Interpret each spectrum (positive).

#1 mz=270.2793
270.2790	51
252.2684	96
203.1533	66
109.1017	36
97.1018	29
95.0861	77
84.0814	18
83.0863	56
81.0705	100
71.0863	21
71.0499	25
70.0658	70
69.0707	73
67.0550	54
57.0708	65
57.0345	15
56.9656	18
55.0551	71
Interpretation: Ion C17H36NO+, likely [M+H]+ of C17H35NO; structure open. tR 680 s. Energy setting: 55.
Peak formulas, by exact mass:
55.0551 C4H7+
57.0345 C3H5O+
57.0708 C4H9+
67.0550 C5H7+
69.0707 C5H9+
70.0658 C4H8N+
71.0499 C4H7O+
71.0863 C5H11+
81.0705 C6H9+
83.0863 C6H11+
84.0814 C5H10N+
95.0861 C7H11+
97.1018 C7H13+
109.1017 C8H13+
270.2790 C17H36NO+ (precursor)
Structure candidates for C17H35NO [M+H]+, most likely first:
1-deoxymethyl-3-dehydrosphinganine, CCCCCCCCCCCCCCCC(=O)CN, p=30%
2-aminoheptadec-3-en-1-ol, CCCCCCCCCCCCCC=CC(N)CO, p=4%
not listed, p=66%

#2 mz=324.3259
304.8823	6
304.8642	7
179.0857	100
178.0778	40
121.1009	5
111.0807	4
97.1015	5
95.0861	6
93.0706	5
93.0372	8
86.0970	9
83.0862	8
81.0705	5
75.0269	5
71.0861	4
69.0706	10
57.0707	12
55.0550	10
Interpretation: Best ion formula, uncertain: C21H42NO+. A better scan would help confirm this. Some main peaks are unassigned, so the spectrum may be mixed. tR 681 s. Energy setting: 55.

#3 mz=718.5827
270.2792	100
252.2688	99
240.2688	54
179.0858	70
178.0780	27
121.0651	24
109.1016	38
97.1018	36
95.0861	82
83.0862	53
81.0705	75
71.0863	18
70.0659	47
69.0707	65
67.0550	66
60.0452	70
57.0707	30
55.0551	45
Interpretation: Best ion formula, uncertain: C40H80NO9+. tR 681 s. Energy setting: 55.
Peak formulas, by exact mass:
55.0551 C4H7+
57.0707 C4H9+
60.0452 C2H6NO+
67.0550 C5H7+
69.0707 C5H9+
70.0659 C4H8N+
71.0863 C5H11+
81.0705 C6H9+
83.0862 C6H11+
95.0861 C7H11+
97.1018 C7H13+
109.1016 C8H13+
121.0651 C8H9O+
178.0780 C14H10+•
179.0858 C14H11+
240.2688 C16H34N+
252.2688 C17H34N+

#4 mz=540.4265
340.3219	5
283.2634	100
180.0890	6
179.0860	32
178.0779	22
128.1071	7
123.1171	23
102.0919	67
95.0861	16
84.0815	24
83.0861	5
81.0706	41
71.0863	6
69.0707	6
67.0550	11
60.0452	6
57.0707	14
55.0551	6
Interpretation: Ion C31H58NO6+, likely [M+H]+ of C31H57NO6; structure open. tR 681 s. Energy setting: 55.
Peak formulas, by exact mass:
55.0551 C4H7+
57.0707 C4H9+
60.0452 C2H6NO+
67.0550 C5H7+
69.0707 C5H9+
71.0863 C5H11+
81.0706 C6H9+
83.0861 C6H11+
84.0815 C5H10N+
95.0861 C7H11+
102.0919 C5H12NO+
123.1171 C9H15+
128.1071 C7H14NO+
178.0779 C14H10+•
179.0860 C14H11+
283.2634 C18H35O2+
340.3219 C21H42NO2+
Structure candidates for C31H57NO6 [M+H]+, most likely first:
CCCCCCCCCCCCCCCC(=O)OCCN1C(C)(C)CC(OC(=O)CCC(=O)O)CC1(C)C (in silico), p=18%
not listed, p=82%

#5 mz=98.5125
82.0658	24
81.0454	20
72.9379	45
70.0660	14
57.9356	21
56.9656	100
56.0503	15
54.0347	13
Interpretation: Not annotated. tR 681 s. Energy setting: 55.

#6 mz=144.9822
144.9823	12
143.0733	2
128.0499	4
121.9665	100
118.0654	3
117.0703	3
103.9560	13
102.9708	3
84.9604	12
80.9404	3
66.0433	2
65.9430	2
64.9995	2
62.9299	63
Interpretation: Likely inorganic or metal-containing ion. tR 682 s. Energy setting: 55.

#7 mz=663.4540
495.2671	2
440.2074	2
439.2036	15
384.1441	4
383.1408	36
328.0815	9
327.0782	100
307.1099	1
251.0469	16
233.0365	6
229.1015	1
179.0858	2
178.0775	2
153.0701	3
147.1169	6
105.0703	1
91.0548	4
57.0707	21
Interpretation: Ion C42H64O4P+, likely [M+H]+ of C42H63O4P; structure open. tR 682 s. Energy setting: 55.

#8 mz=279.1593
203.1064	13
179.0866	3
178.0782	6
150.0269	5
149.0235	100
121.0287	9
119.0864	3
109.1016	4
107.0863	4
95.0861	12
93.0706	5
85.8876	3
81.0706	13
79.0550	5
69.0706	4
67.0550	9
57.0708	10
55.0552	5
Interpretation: Ion C16H23O4+, likely [M+H]+ of C16H22O4; structure open. Likely class: Benzene and substituted derivatives. tR 683 s. Energy setting: 55.
Peak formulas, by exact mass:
55.0552 C4H7+
57.0708 C4H9+
67.0550 C5H7+
69.0706 C5H9+
79.0550 C6H7+
81.0706 C6H9+
93.0706 C7H9+
95.0861 C7H11+
109.1016 C8H13+
121.0287 C7H5O2+
149.0235 C8H5O3+
Structure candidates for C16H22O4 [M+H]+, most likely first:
Dibutyl phthalate, CCCCOC(=O)c1ccccc1C(=O)OCCCC, p=30%
Diisobutyl phthalate, CC(C)COC(=O)c1ccccc1C(=O)OCC(C)C, p=8%
not listed, p=62%

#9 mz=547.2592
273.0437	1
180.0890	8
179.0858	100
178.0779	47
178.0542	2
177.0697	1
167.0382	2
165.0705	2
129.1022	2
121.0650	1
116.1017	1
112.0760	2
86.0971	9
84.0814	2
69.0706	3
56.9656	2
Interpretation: Best ion formula, uncertain: C35H35N2O4+. tR 683 s. Energy setting: 55.
Peak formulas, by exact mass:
86.0971 C5H12N+
178.0779 C14H10+•
179.0858 C14H11+

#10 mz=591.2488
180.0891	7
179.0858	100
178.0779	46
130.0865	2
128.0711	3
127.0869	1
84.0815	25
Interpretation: Best ion formula, uncertain: C36H35N2O6+. tR 685 s. Energy setting: 55.
Peak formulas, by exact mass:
84.0815 C5H10N+
178.0779 C14H10+•
179.0858 C14H11+

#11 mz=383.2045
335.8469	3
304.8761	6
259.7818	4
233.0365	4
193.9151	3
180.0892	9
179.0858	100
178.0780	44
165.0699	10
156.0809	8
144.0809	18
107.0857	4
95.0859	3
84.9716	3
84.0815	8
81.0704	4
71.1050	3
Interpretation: Likely Tributyl citrate, CCCCOC(=O)CC(O)(CC(=O)OCCCC)C(=O)OCCCC (C18H32O7, [M+Na]+). Likely class: Carboxylic acids and derivatives. This ion alone may not settle the call. tR 685 s. Energy setting: 55.
Peak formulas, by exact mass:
81.0704 C6H9+
165.0699 C13H9+
178.0780 C14H10+•
179.0858 C14H11+

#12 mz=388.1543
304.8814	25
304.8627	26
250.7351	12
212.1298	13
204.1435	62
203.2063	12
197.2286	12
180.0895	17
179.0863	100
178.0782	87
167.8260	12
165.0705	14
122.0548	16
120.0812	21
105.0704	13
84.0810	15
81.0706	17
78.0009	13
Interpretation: Best ion formula, uncertain: C24H22NO4+. tR 685 s. Energy setting: 55.
Peak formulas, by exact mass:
81.0706 C6H9+
84.0810 C5H10N+
105.0704 C8H9+
120.0812 C8H10N+
165.0705 C13H9+
178.0782 C14H10+•
179.0863 C14H11+
Structure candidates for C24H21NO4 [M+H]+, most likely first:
Fmoc-phenylalanine, O=C(NC(Cc1ccccc1)C(=O)O)OCC1c2ccccc2-c2ccccc21, p=30%
CN(C(=O)OCC1c2ccccc2-c2ccccc21)C(C(=O)O)c1ccccc1, p=18%
O=C(NCC(C(=O)O)c1ccccc1)OCC1c2ccccc2-c2ccccc21, p=8%
O=C(O)CN(Cc1ccccc1)C(=O)OCC1c2ccccc2-c2ccccc21, p=4%
not listed, p=40%

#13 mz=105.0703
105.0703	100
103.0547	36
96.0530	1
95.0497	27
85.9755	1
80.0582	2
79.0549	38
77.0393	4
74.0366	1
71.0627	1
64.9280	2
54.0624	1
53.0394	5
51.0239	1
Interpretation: Composition C8H9+; not identified further. tR 686 s. Energy setting: 55.

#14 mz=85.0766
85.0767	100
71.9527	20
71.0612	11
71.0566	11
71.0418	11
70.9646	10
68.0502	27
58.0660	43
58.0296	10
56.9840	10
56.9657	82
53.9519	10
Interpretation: Losses from the precursor: NH3 to 68.0502, HCN to 58.0660. Fragments with one fitting formula: 68.0502 C4H6N+. tR 686 s. Energy setting: 55.

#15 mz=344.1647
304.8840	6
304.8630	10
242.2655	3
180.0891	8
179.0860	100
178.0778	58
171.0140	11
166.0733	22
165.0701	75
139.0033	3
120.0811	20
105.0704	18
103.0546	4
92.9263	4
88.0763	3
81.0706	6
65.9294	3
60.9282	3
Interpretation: Ion C23H22NO2+, likely [M+H]+ of C23H21NO2; structure open. tR 686 s. Energy setting: 55.
Peak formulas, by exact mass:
81.0706 C6H9+
103.0546 C8H7+
105.0704 C8H9+
120.0811 C8H10N+
165.0701 C13H9+
178.0778 C14H10+•
179.0860 C14H11+

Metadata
Source: Bacteroides thetaiotaomicron
MS platform: Thermo Q-Exactive HF
Strain: ATCC 29148
Method: Fmoc-derivatization-LC-HRMS
Time: 24 h
Material: microbial cells
Treatment: 13C-labelled inulin tracer
Data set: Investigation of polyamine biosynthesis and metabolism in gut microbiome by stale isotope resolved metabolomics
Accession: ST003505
